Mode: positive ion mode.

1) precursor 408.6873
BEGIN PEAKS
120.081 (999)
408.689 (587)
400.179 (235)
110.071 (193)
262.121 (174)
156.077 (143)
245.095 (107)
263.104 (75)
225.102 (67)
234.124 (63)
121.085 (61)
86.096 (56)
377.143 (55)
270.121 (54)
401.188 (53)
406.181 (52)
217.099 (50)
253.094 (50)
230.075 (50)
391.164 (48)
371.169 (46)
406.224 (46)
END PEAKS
Small ions: 120.081 C8H10N+, 86.096 C5H12N+. tR 2.1 min.

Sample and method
Sample origin: Mus musculus
MS platform: maXis
Study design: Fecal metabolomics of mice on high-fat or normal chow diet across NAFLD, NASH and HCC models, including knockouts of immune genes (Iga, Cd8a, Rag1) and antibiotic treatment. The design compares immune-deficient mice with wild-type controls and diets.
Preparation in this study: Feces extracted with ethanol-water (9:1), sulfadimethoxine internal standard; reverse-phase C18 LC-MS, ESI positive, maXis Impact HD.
Sample: material: feces; extract: ethanol-water (9:1); antibiotics: none; treatment: high-fat diet; method: reverse phase C18, ESI positive, maXis Impact HD; genotype: Cd8a knockout; health: NASH, HCC, CD8KO; time: 11 months; strain: C57Bl/6
Data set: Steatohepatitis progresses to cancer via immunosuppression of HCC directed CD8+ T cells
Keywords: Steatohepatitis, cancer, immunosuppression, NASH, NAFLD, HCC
